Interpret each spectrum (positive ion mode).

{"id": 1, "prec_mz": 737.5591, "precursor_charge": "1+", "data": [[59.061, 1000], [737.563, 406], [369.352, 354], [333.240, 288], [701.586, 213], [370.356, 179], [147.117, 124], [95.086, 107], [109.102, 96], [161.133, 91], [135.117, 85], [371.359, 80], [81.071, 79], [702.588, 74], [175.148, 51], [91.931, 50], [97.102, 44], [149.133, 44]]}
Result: Precursor loses HCl to 701.586. Fragments with one fitting formula: 109.102 C8H13+, 95.086 C7H11+, 81.071 C6H9+, 59.061 C2H7N2+. No confident formula. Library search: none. Retention time: 16.2 min.

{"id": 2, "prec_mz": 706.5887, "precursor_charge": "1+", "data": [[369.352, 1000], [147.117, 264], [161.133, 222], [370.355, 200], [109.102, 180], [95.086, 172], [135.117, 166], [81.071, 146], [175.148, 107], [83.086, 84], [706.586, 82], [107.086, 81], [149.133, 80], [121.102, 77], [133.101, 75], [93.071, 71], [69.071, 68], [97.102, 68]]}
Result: Fragments with one fitting formula: 109.102 C8H13+, 107.086 C8H11+, 97.102 C7H13+, 95.086 C7H11+, 93.071 C7H9+, 83.086 C6H11+, 81.071 C6H9+, 69.071 C5H9+. No confident formula. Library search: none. Retention time: 16.1 min.

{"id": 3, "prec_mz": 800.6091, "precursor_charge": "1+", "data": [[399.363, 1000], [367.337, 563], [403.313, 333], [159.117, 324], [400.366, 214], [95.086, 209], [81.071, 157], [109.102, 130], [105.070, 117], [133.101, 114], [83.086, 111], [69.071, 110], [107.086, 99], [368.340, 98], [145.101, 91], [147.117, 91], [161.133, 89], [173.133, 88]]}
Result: Fragments with one fitting formula: 109.102 C8H13+, 107.086 C8H11+, 105.070 C8H9+, 95.086 C7H11+, 83.086 C6H11+, 81.071 C6H9+, 69.071 C5H9+. No confident formula. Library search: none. Retention time: 16.2 min.

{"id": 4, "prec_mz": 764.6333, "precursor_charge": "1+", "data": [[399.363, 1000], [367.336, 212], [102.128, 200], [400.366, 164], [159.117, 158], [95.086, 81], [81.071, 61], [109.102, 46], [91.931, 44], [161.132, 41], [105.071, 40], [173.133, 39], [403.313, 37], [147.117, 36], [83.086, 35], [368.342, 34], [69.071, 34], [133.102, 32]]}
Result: Fragments with one fitting formula: 102.128 C6H16N+, 95.086 C7H11+, 81.071 C6H9+. No confident formula. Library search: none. Retention time: 16.3 min.

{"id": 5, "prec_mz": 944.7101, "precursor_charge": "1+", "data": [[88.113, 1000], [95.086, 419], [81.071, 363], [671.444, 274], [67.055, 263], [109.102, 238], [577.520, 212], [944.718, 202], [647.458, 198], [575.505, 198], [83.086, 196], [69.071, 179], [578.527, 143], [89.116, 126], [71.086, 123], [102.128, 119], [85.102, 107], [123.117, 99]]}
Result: Fragments with one fitting formula: 109.102 C8H13+, 102.128 C6H16N+, 95.086 C7H11+, 88.113 C5H14N+, 85.102 C6H13+, 83.086 C6H11+, 81.071 C6H9+, 71.086 C5H11+, 69.071 C5H9+, 67.055 C5H7+. No confident formula. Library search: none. Retention time: 16.2 min.

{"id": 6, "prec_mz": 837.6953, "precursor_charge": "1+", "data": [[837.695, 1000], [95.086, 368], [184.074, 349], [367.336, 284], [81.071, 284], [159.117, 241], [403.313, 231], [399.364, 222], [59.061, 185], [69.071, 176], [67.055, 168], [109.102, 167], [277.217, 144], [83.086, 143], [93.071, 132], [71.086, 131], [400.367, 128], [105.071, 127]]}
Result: Fragments with one fitting formula: 109.102 C8H13+, 105.071 C8H9+, 95.086 C7H11+, 93.071 C7H9+, 83.086 C6H11+, 81.071 C6H9+, 71.086 C5H11+, 69.071 C5H9+, 67.055 C5H7+, 59.061 C2H7N2+. No confident formula. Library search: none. Retention time: 16.1 min.

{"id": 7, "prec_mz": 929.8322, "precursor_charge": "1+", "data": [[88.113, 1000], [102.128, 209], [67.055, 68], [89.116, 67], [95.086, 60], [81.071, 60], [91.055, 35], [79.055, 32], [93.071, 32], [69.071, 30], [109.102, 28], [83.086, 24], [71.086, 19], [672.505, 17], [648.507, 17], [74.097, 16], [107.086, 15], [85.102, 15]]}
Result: Fragments with one fitting formula: 102.128 C6H16N+, 95.086 C7H11+, 88.113 C5H14N+, 81.071 C6H9+, 67.055 C5H7+. No confident formula. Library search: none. Retention time: 16.1 min.

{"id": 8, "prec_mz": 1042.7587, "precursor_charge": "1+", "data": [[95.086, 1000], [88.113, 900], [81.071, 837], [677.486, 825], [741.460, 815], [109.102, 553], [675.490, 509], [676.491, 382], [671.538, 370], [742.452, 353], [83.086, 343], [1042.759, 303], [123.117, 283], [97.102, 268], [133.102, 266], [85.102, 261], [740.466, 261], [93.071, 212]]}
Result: Fragments with one fitting formula: 133.102 C10H13+, 109.102 C8H13+, 97.102 C7H13+, 95.086 C7H11+, 93.071 C7H9+, 88.113 C5H14N+, 85.102 C6H13+, 83.086 C6H11+, 81.071 C6H9+. No confident formula. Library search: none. Retention time: 16.2 min.

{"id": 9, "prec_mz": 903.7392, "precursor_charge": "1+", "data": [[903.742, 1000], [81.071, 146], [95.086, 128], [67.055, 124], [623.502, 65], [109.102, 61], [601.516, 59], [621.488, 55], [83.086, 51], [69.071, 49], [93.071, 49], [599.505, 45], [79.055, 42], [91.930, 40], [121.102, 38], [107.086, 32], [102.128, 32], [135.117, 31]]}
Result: Ion C57H100NaO6+, likely [M+Na]+ of C57H100O6; structure open. Class: Glycerolipids. Estimated probability 0.89. Retention time: 16.3 min.
Assigned peaks: 67.055 = C5H7+ | 69.071 = C5H9+ | 79.055 = C6H7+ | 81.071 = C6H9+ | 83.086 = C6H11+ | 93.071 = C7H9+ | 95.086 = C7H11+ | 107.086 = C8H11+ | 109.102 = C8H13+ | 121.102 = C9H13+ | 135.117 = C10H15+ | 601.516 = C37H70NaO4+ | 903.742 = C57H100NaO6+ (precursor)

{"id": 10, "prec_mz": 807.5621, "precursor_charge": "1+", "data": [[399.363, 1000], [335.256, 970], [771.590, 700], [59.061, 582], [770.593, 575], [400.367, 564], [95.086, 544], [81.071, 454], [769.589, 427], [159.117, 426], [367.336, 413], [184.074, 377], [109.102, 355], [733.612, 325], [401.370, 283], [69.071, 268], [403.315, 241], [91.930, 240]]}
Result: Precursor loses HCl to 771.590. Fragments with one fitting formula: 109.102 C8H13+, 95.086 C7H11+, 81.071 C6H9+, 69.071 C5H9+, 59.061 C2H7N2+. No confident formula. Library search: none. Retention time: 16.3 min.

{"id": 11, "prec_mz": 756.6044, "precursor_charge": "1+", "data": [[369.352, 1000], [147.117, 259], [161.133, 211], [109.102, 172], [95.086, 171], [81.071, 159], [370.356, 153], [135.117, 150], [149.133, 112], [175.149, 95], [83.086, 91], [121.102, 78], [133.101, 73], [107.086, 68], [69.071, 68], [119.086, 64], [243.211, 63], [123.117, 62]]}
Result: Fragments with one fitting formula: 109.102 C8H13+, 107.086 C8H11+, 95.086 C7H11+, 83.086 C6H11+, 81.071 C6H9+, 69.071 C5H9+. Tentative formulas, best first: C43H82NO9+ 0.08. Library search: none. Retention time: 16.1 min.

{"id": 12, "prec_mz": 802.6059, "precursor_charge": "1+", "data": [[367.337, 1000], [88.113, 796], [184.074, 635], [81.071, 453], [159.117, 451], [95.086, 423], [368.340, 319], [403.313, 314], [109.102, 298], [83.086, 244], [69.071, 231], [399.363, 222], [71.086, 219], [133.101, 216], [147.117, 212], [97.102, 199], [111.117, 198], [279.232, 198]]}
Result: Fragments with one fitting formula: 111.117 C8H15+, 109.102 C8H13+, 97.102 C7H13+, 95.086 C7H11+, 88.113 C5H14N+, 83.086 C6H11+, 81.071 C6H9+, 71.086 C5H11+, 69.071 C5H9+. No confident formula. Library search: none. Retention time: 16.2 min.

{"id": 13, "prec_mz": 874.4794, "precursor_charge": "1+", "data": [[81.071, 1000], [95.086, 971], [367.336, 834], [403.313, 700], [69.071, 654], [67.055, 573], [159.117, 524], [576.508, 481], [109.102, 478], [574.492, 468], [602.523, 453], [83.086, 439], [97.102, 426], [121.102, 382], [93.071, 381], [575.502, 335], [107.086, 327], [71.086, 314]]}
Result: Fragments with one fitting formula: 109.102 C8H13+, 107.086 C8H11+, 97.102 C7H13+, 95.086 C7H11+, 93.071 C7H9+, 83.086 C6H11+, 81.071 C6H9+, 71.086 C5H11+, 69.071 C5H9+, 67.055 C5H7+. No confident formula. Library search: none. Retention time: 16.1 min.

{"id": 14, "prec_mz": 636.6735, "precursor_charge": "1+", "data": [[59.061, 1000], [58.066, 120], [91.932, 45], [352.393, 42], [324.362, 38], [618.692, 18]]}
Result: Fragments with one fitting formula: 59.061 C2H7N2+, 58.066 C3H8N+. Tentative formulas, best first: C41H86N3O+ 0.17. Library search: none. Retention time: 16.3 min.

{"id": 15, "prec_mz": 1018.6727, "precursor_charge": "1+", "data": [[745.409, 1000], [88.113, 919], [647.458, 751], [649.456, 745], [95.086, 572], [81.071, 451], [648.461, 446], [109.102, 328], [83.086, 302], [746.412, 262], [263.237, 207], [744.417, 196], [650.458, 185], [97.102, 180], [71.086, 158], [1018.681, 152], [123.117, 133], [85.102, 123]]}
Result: Fragments with one fitting formula: 109.102 C8H13+, 97.102 C7H13+, 95.086 C7H11+, 88.113 C5H14N+, 85.102 C6H13+, 83.086 C6H11+, 81.071 C6H9+, 71.086 C5H11+. No confident formula. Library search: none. Retention time: 16.1 min.

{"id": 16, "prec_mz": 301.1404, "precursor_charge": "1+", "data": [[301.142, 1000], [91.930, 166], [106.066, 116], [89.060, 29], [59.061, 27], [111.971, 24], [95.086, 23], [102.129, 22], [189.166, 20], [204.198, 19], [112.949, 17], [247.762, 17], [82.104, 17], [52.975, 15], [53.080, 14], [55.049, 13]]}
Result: Best ion formula, uncertain: C16H22NaO4+. This scan alone may not settle the call. Retention time: 16.1 min.

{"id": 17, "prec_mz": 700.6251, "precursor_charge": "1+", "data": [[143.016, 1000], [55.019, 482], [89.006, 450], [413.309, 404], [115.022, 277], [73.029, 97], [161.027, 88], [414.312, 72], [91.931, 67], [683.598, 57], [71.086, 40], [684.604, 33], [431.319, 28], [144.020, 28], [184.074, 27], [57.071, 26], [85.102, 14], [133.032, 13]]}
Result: Best ion formula, uncertain: C42H86NO4S+. Estimated probability 0.58. Retention time: 16.1 min.
Candidates for C42H82O4S [M+NH4]+, with the chance of each: 0.20 CC(C)CCCCCCCCCCCCCCCOC(=O)CCSCCC(=O)OCCCCCCCCCCCCCCCC(C)C | 0.11 octadecyl 3-(3-octadecoxy-3-oxopropyl)sulfanylpropanoate, CCCCCCCCCCCCCCCCCCOC(=O)CCSCCC(=O)OCCCCCCCCCCCCCCCCCC | 0.07 CCCCCCCCC(CCCCCCCC)COC(=O)CCSCCC(=O)OCC(CCCCCCCC)CCCCCCCC | 0.62 other
Assigned peaks: 55.019 = C3H3O+ | 71.086 = C5H11+ | 73.029 = C3H5O2+ | 89.006 = C3H5OS+ | 115.022 = C5H7OS+ | 143.016 = C6H7O2S+ | 161.027 = C6H9O3S+

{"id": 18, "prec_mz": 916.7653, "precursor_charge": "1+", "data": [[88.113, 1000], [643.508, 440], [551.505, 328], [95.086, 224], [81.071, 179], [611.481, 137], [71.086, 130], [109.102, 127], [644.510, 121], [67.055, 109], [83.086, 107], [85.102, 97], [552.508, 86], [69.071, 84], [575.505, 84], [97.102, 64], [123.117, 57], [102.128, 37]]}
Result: Fragments with one fitting formula: 109.102 C8H13+, 97.102 C7H13+, 95.086 C7H11+, 88.113 C5H14N+, 85.102 C6H13+, 83.086 C6H11+, 81.071 C6H9+, 71.086 C5H11+, 69.071 C5H9+, 67.055 C5H7+. No confident formula. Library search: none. Retention time: 16.2 min.

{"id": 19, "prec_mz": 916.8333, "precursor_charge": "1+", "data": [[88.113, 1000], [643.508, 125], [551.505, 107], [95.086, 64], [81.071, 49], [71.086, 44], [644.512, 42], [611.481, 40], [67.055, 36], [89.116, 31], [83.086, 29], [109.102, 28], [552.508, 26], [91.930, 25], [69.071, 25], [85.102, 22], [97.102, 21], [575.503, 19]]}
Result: Fragments with one fitting formula: 95.086 C7H11+, 88.113 C5H14N+. No confident formula. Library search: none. Retention time: 16.2 min.

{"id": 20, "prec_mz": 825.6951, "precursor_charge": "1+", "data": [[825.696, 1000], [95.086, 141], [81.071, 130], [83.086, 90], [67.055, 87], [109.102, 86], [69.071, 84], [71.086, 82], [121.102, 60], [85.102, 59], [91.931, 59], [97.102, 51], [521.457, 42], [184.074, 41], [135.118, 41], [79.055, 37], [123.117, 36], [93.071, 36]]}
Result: Best ion formula, uncertain: C51H94NaO6+. Estimated probability 0.72. Retention time: 16.2 min.
Assigned peaks: 67.055 = C5H7+ | 69.071 = C5H9+ | 71.086 = C5H11+ | 79.055 = C6H7+ | 81.071 = C6H9+ | 83.086 = C6H11+ | 85.102 = C6H13+ | 93.071 = C7H9+ | 95.086 = C7H11+ | 97.102 = C7H13+ | 109.102 = C8H13+ | 121.102 = C9H13+ | 123.117 = C9H15+ | 135.118 = C10H15+ | 825.696 = C51H94NaO6+ (precursor)

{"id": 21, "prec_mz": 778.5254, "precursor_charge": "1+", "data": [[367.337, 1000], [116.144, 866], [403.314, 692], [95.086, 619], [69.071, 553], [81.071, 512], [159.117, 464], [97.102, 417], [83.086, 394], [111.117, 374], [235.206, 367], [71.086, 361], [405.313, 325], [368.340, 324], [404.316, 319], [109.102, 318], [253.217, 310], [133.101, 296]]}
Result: Fragments with one fitting formula: 116.144 C7H18N+, 111.117 C8H15+, 109.102 C8H13+, 97.102 C7H13+, 95.086 C7H11+, 83.086 C6H11+, 81.071 C6H9+, 71.086 C5H11+, 69.071 C5H9+. No confident formula. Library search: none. Retention time: 16.1 min.

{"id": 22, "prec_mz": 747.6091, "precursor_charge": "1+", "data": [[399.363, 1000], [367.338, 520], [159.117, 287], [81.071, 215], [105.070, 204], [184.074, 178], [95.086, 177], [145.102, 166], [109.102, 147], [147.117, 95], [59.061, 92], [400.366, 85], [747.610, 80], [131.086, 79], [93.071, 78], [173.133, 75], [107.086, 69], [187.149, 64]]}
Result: Fragments with one fitting formula: 109.102 C8H13+, 107.086 C8H11+, 105.070 C8H9+, 95.086 C7H11+, 93.071 C7H9+, 81.071 C6H9+, 59.061 C2H7N2+. Tentative formulas, best first: C41H83N2O9+ 0.13. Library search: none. Retention time: 16.3 min.

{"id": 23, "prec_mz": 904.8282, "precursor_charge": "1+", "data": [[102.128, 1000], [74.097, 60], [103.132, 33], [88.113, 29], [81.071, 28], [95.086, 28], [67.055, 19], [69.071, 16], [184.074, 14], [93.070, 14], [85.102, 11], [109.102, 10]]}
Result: Best ion formula, uncertain: C57H110NO6+. Estimated probability 0.86. Retention time: 16.2 min.

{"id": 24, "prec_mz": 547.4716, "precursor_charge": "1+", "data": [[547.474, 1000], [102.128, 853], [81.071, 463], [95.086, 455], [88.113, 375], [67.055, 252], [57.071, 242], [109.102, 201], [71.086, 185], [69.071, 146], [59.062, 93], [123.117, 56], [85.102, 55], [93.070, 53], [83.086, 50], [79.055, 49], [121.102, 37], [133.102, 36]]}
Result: Fragments with one fitting formula: 123.117 C9H15+, 109.102 C8H13+, 102.128 C6H16N+, 95.086 C7H11+, 93.070 C7H9+, 88.113 C5H14N+, 85.102 C6H13+, 83.086 C6H11+, 81.071 C6H9+, 79.055 C6H7+, 71.086 C5H11+, 69.071 C5H9+, 67.055 C5H7+, 59.062 C2H7N2+, 57.071 C4H9+. No confident formula. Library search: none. Retention time: 16.2 min.

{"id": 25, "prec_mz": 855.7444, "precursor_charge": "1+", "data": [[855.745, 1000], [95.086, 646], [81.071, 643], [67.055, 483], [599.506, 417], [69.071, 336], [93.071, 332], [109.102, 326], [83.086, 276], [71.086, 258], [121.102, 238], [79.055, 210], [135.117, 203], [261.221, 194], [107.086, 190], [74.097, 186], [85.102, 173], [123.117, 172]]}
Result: Fragments with one fitting formula: 109.102 C8H13+, 107.086 C8H11+, 95.086 C7H11+, 93.071 C7H9+, 85.102 C6H13+, 83.086 C6H11+, 81.071 C6H9+, 79.055 C6H7+, 74.097 C4H12N+, 71.086 C5H11+, 69.071 C5H9+, 67.055 C5H7+. No confident formula. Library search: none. Retention time: 16.2 min.

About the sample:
Organism: Homo sapiens
Instrument: Q-Exactive
Preparation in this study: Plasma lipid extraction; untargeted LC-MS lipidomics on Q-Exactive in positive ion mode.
Material: plasma
Method: positive mode LC-MS, Q-Exactive
Clinical group: normal control
Dataset: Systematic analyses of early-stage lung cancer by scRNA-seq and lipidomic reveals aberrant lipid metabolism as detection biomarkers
